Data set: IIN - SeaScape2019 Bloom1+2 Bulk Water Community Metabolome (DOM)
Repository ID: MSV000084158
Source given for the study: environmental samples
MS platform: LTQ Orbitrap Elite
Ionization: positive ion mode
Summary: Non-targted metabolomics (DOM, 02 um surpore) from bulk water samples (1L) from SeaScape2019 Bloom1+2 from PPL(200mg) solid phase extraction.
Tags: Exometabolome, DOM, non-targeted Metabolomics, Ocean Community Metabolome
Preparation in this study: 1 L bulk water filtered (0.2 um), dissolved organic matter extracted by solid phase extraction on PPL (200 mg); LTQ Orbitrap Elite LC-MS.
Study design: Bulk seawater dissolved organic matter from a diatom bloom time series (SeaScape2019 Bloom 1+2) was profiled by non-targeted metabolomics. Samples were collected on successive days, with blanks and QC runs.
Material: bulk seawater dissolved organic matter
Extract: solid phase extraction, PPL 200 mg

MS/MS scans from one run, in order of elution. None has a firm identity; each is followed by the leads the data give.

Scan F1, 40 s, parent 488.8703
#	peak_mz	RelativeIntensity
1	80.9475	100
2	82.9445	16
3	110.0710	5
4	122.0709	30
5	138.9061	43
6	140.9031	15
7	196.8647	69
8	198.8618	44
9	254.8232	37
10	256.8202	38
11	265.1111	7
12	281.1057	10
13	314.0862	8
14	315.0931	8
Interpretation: Likely inorganic or metal-containing ion.

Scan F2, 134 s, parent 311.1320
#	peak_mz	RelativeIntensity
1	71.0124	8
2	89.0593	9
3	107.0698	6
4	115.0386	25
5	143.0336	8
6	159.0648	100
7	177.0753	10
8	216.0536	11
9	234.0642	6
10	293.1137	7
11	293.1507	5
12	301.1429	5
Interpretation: Peaks explained: 159.0648 C7H11O4+, 115.0386 C5H7O3+. Tentative composition C12H23O9+.

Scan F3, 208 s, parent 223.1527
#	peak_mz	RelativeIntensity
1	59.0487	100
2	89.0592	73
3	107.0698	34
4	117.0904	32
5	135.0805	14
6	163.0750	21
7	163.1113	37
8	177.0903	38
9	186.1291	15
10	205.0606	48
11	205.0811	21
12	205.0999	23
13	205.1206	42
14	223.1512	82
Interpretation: Low-mass fragments fit 107.0698 C4H11O3+, 89.0592 C4H9O2+, 59.0487 C3H7O+. Commonly read as 89.0592 (polyethylene glycol unit), though other structures fit.

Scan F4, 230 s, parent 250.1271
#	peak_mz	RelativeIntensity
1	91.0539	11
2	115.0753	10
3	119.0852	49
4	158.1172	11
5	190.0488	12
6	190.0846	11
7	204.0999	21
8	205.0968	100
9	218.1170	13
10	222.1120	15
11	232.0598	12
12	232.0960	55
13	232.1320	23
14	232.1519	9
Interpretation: Tentative composition C10H20NO6+. Another ion of the same compound would help confirm this.

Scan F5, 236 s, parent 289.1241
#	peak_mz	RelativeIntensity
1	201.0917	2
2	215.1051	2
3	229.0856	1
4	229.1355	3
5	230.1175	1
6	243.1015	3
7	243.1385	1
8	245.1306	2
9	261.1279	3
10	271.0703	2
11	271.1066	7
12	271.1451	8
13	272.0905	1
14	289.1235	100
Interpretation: Composition C11H22NaO7+; not identified further. Another ion of the same compound would help confirm this.

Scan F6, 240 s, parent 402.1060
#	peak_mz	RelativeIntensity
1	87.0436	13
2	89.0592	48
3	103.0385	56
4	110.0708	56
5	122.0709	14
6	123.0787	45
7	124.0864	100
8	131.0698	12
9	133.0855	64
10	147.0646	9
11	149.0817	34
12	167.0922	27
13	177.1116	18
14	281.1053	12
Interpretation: Low-mass fragments fit 133.0855 C6H13O3+, 124.0864 C6H10N3+, 103.0385 C4H7O3+. Commonly read as 133.0855 (polyethylene glycol unit), though other structures fit.

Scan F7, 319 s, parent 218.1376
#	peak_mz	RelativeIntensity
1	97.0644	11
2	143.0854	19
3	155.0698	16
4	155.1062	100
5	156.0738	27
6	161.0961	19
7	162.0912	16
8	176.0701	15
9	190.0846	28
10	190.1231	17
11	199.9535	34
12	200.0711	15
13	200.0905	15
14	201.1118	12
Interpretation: Precursor loses NH3 to 201.1118. Fragments: 155.1062 C9H15O2+, 155.0698 C8H11O3+. Tentative composition C10H20NO4+.

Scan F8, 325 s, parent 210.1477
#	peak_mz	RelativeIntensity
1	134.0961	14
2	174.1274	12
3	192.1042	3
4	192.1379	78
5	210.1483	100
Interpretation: Precursor loses H2O to 192.1379, 2 H2O to 174.1274. Fragment formulas: 192.1379 C12H18NO+, 174.1274 C12H16N+, 134.0961 C9H12N+. Likely 1-[N-(2-hydroxypropyl)anilino]propan-2-ol, CC(O)CN(CC(C)O)c1ccccc1 (C12H19NO2, [M+H]+). Likely class: Organonitrogen compounds.
Possible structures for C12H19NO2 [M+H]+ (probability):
  70% 1-[N-(2-hydroxypropyl)anilino]propan-2-ol, CC(O)CN(CC(C)O)c1ccccc1
  4% 1-[2-(2-hydroxypropylamino)phenyl]propan-2-ol, CC(O)CNc1ccccc1CC(C)O
  26% something else
